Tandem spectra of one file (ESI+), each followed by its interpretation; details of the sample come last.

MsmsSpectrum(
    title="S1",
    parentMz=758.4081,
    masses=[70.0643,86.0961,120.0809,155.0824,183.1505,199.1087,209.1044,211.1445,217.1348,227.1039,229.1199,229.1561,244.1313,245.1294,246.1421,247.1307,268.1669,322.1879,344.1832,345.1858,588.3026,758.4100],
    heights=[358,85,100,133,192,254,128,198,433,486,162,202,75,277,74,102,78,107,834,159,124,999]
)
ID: Likely formula C37H55N7O10 ([M+H]+, ion C37H56N7O10+). Confidence 0.79. RT = 5.7 min.
Peaks:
- 70.0643 C4H8N+
- 86.0961 C5H12N+
- 155.0824 C7H11N2O2+
- 199.1087 C9H15N2O3+
- 209.1044 C9H13N4O2+
- 211.1445 C11H19N2O2+
- 217.1348 C13H17N2O+
- 229.1199 C11H13N6+
- 244.1313 C11H14N7+
- 245.1294 C14H17N2O2+
- 247.1307 C11H15N6O+
- 268.1669 C13H22N3O3+
- 758.4100 C37H56N7O10+ (precursor)

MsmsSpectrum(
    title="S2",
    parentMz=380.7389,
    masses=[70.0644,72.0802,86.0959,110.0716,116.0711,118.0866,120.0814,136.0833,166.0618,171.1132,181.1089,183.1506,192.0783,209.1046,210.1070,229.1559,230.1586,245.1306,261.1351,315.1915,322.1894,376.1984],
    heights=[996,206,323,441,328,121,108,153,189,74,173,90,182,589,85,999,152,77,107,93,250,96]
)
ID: Fragments with one fitting formula: 171.1132 C8H15N2O2+, 118.0866 C5H12NO2+, 116.0711 C5H10NO2+, 86.0959 C5H12N+, 72.0802 C4H10N+, 70.0644 C4H8N+. RT = 5.7 min

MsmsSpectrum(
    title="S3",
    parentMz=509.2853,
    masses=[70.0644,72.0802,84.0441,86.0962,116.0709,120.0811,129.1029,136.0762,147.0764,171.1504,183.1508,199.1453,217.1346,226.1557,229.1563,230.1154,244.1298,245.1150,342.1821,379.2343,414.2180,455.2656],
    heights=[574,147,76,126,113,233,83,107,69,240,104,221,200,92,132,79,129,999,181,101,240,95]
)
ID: Fragments with one fitting formula: 147.0764 C5H11N2O3+, 136.0762 C8H10NO+, 129.1029 C6H13N2O+, 116.0709 C5H10NO2+, 86.0962 C5H12N+, 84.0441 C4H6NO+, 72.0802 C4H10N+, 70.0644 C4H8N+. RT = 5.7 min

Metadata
Organism: Burkholderia
Acquired on: impact
Preparation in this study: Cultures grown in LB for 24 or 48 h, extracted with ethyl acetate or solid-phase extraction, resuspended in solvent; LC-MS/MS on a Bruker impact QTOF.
This injection: medium: LB; extract: solid-phase extraction; time: 48 h; strain: Burkholderia dolosa AU1058
Dataset: Burkholderia trimethoprim LB
Tags: Burkholderia, Trimethoprim
Repository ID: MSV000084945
